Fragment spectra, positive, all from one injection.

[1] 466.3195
pk 159.118 21
pk 199.148 27
pk 209.133 39
pk 213.165 38
pk 214.168 20
pk 227.141 32
pk 229.163 22
pk 255.171 22
pk 319.241 62 = C24H31+
pk 320.247 21
pk 337.253 249 = C24H33O+
pk 338.256 66
pk 412.285 999 = C26H38NO3+
pk 413.289 280
pk 414.290 58
pk 430.295 634 = C26H40NO4+
pk 431.299 259
pk 432.300 32
pk 448.304 195 = C26H42NO5+
pk 449.307 79
pk 466.315 85 = C26H44NO6+ (precursor)
Annotation: Likely glycocholic acid, CC(CCC(=O)NCC(=O)O)C1CCC2C3C(O)CC4CC(O)CCC4(C)C3CC(O)C12C (C26H43NO6, [M+H]+). Confidence 0.89. tR 3.3 min.
Chance of each structure for C26H43NO6 [M+H]+: glycocholic acid, CC(CCC(=O)NCC(=O)O)C1CCC2C3C(O)CC4CC(O)CCC4(C)C3CC(O)C12C (89%); something else (11%)

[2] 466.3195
pk 121.106 32
pk 157.100 36
pk 158.079 36
pk 171.116 25
pk 189.124 34
pk 199.147 42 = C15H19+
pk 209.132 53 = C16H17+
pk 211.153 37
pk 213.163 43 = C16H21+
pk 227.142 49 = C16H19O+
pk 235.142 23
pk 241.162 23
pk 255.173 22
pk 281.141 25
pk 295.240 30
pk 319.240 58 = C24H31+
pk 333.216 21
pk 337.253 220 = C24H33O+
pk 338.257 86
pk 412.285 999 = C26H38NO3+
pk 413.288 514 = C23H41O6+
pk 414.292 51
pk 430.295 732 = C26H40NO4+
pk 431.298 279
pk 432.303 36
pk 448.306 131 = C26H42NO5+
pk 449.309 27
pk 466.315 140 = C26H44NO6+ (precursor)
Annotation: Likely glycocholic acid, CC(CCC(=O)NCC(=O)O)C1CCC2C3C(O)CC4CC(O)CCC4(C)C3CC(O)C12C (C26H43NO6, [M+H]+). Confidence 0.79. tR 3.3 min.
Chance of each structure for C26H43NO6 [M+H]+: glycocholic acid, CC(CCC(=O)NCC(=O)O)C1CCC2C3C(O)CC4CC(O)CCC4(C)C3CC(O)C12C (79%); CC(CCC(=O)NCC(=O)O)C1CCC2C3(O)CCC4CC(O)CCC4(C)C3CC(O)C12C (9%); something else (12%)

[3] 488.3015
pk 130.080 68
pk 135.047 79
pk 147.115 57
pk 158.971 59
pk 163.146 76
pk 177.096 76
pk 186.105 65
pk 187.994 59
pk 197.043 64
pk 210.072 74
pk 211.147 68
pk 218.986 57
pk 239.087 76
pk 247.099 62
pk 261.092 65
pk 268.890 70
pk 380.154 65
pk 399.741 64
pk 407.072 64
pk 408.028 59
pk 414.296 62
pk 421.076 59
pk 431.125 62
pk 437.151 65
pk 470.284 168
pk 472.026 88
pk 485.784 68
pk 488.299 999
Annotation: Ion formula probably C26H43NNaO6+. A better scan would help confirm this. tR 3.3 min.

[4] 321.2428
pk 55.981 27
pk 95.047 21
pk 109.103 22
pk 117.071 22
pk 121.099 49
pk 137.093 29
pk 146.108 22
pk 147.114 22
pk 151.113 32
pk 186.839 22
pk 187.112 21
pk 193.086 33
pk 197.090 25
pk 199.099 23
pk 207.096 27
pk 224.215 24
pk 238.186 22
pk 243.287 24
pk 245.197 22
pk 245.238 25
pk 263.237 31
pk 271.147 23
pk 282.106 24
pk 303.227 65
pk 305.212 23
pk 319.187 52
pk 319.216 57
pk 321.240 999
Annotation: Ion formula probably C20H33O3+. tR 6.5 min.

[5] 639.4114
pk 135.052 33
pk 151.108 40 = C8H16NaO+
pk 169.123 33 = C10H17O2+
pk 185.075 38
pk 235.131 59
pk 237.140 33
pk 274.131 60
pk 280.121 33
pk 281.085 35
pk 299.124 42
pk 319.220 51
pk 320.102 33
pk 323.210 46 = C15H31O7+
pk 325.243 44
pk 337.236 170
pk 343.153 34
pk 343.225 41
pk 346.238 38
pk 353.191 41 = C17H30NaO6+
pk 373.209 37 = C15H33O10+
pk 483.738 35
pk 522.308 39
pk 606.244 34
pk 608.426 40
pk 637.349 33
pk 637.485 39
pk 637.776 43
pk 639.405 999 = C33H60NaO10+ (precursor)
Annotation: Tentatively Nonoxynol-9, CCCCCCCCCc1ccc(OCCOCCOCCOCCOCCOCCOCCOCCOCCO)cc1 or a related isomer (C33H60O10, [M+Na]+). Another ion of the same compound would help confirm this. Confidence 0.55. tR 6.8 min.

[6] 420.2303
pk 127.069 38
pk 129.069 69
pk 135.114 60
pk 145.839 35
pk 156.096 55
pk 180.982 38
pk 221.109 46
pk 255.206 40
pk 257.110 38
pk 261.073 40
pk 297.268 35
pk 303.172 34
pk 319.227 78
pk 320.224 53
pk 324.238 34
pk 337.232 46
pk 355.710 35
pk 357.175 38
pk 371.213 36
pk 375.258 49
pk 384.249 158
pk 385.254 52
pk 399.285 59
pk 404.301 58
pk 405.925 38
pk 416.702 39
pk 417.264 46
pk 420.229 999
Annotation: Ion formula probably C25H35KNO2+. Another ion of the same compound would help confirm this. tR 7.0 min.

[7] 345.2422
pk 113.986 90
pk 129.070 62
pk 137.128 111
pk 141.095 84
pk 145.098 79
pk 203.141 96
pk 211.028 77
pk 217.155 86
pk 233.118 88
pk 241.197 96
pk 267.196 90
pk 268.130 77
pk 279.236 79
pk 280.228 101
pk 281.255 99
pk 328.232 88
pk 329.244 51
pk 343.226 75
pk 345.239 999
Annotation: Ion formula probably C22H33O3+. A better scan would help confirm this. tR 7.4 min.

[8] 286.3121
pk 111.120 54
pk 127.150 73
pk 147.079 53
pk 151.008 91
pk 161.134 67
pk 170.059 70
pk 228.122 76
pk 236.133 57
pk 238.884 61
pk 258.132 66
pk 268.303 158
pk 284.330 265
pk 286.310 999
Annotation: Ion formula probably C18H40NO+. A better scan would help confirm this. tR 7.6 min.

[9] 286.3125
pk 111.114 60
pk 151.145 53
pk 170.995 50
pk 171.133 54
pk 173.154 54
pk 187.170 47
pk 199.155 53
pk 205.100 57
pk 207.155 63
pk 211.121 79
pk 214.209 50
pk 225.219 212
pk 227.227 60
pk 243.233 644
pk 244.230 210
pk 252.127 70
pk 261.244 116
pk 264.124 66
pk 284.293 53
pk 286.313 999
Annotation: Ion formula probably C18H40NO+. A better scan would help confirm this. Much of the strong signal is not assigned to this ion. tR 8.4 min.

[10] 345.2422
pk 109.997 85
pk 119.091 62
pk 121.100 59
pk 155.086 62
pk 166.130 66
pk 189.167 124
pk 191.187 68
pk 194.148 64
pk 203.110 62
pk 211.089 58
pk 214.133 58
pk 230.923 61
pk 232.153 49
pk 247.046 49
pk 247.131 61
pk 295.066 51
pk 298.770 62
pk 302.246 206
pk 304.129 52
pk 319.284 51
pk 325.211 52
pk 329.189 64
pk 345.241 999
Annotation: Ion formula probably C20H34NaO3+. Another ion of the same compound would help confirm this. tR 8.4 min.

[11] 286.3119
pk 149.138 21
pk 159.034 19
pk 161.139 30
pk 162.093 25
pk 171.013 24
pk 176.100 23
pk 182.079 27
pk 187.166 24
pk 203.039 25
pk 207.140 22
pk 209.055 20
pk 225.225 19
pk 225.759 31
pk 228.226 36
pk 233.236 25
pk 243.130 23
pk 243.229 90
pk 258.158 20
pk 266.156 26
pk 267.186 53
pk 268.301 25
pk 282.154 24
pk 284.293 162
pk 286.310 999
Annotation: Ion formula probably C18H40NO+. A better scan would help confirm this. tR 8.6 min.

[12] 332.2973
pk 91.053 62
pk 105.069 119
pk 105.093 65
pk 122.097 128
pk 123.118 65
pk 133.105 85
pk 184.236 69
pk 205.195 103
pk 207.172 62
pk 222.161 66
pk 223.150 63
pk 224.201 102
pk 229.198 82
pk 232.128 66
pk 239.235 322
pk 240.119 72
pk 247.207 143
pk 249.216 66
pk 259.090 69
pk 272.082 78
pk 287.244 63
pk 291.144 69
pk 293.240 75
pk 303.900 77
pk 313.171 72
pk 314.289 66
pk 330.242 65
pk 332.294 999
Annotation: Ion formula probably C22H38NO+. A better scan would help confirm this. tR 8.9 min.

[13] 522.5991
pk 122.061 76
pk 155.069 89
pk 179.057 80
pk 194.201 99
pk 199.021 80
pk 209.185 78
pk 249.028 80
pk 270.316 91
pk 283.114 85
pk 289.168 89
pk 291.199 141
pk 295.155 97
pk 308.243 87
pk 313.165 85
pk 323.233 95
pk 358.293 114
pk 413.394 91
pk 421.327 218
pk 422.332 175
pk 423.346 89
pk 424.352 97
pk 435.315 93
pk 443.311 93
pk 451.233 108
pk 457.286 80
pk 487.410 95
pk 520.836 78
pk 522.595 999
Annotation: Ion formula probably C36H76N+. A better scan would help confirm this. tR 9.4 min.

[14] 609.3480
pk 421.239 42
pk 422.240 14
pk 435.250 6
pk 465.227 5
pk 476.258 14
pk 493.258 20
pk 494.266 8 = C33H36NO3+
pk 507.273 13 = C32H35N4O2+
pk 508.282 6 = C34H38NO3+
pk 522.300 47 = C35H40NO3+
pk 523.299 22 = C34H39N2O3+
pk 524.299 5
pk 535.302 8 = C34H39N4O2+
pk 553.275 6 = C33H37N4O4+
pk 580.303 7
pk 581.311 81 = C35H41N4O4+
pk 582.316 42
pk 583.315 8
pk 609.345 999 = C37H45N4O4+ (precursor)
Annotation: Ion formula probably C37H45N4O4+. Confidence 0.65. tR 9.6 min.
Chance of each structure for C37H44N4O4 [M+H]+: CCOC(=O)CCC1=C(C)c2cc3[nH]c(cc4[nH]c(cc5nc(cc1n2)C(CCC(=O)OCC)=C5C)c(C)c4CC)c(C)c3C (in silico) (7%); CCOC(=O)CCC1=C(C)C2=NC1=CC1=NC(=CC3=NC(=CC4=NC(=C2)C(CC)=C4C)C=C3C)C(C)(C)C1CCC(=O)OCC (in silico) (4%); CCOC(=O)CCC1=C(CCC(=O)OCC)c2cc3[nH]c(cc4cc(C)c(cc5nc(cc1n2)C(CC)=C5C)[nH]4)c(C)c3CC (4%); something else (85%)

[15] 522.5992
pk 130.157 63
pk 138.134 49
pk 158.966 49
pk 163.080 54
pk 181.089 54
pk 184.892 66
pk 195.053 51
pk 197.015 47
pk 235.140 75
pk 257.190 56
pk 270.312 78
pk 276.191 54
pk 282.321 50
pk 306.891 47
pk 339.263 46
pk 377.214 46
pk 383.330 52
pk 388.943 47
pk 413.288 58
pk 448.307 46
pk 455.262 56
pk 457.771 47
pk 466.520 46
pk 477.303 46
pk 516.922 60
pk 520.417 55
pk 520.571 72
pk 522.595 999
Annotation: Ion formula probably C36H76N+. A better scan would help confirm this. tR 9.9 min.

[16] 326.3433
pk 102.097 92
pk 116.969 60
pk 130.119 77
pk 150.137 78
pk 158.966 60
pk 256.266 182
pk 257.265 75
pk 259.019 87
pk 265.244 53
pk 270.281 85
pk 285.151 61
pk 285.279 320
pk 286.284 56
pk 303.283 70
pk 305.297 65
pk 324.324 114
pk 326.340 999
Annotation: Composition C21H44NO+; not identified further. A better scan would help confirm this. tR 10.1 min.

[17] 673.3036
pk 158.961 24
pk 267.121 24
pk 447.212 24
pk 482.214 24
pk 490.314 26
pk 521.192 31
pk 531.358 24
pk 537.220 37
pk 540.206 25
pk 561.303 34
pk 582.256 36
pk 583.270 46
pk 587.269 33
pk 599.262 153
pk 600.266 71
pk 601.269 35
pk 602.287 37 = C37H41NNaO5+
pk 604.276 25
pk 609.249 83
pk 627.253 99 = C36H36N4NaO5+
pk 628.250 70
pk 629.255 24
pk 633.301 36
pk 655.286 64 = C38H40N4NaO5+
pk 656.289 27
pk 657.300 31
pk 671.483 30
pk 673.298 999 = C38H42N4NaO6+ (precursor)
Annotation: C38H42N4NaO6+; most likely C38H42N4O6 as [M+Na]+. No structure assigned. A better scan would help confirm this. Confidence 0.82. tR 10.2 min.

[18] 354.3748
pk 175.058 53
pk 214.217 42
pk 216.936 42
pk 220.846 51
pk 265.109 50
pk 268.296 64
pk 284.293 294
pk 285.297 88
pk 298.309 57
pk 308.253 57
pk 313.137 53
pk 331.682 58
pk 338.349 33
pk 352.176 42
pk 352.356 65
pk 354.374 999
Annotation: Ion formula probably C23H48NO+. tR 10.8 min.

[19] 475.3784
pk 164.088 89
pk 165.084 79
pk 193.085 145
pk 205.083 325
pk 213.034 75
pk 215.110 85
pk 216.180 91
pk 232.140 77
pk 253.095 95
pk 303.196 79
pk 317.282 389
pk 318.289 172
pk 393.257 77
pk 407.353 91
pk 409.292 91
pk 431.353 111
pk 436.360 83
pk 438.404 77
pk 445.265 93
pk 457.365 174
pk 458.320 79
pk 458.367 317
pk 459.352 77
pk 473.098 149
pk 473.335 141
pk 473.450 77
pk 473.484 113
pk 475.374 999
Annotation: Ion formula probably C30H51O4+. tR 11.1 min.

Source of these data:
Sample origin: Cyanobacteria
Instrument: maXis
Preparation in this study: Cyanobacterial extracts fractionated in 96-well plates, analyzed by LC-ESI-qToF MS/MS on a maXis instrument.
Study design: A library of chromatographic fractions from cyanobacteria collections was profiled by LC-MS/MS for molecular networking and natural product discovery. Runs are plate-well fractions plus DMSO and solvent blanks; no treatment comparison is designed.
Method: LC-ESI-qToF MS/MS, maXis
Title: Cyanobacteria
Accession: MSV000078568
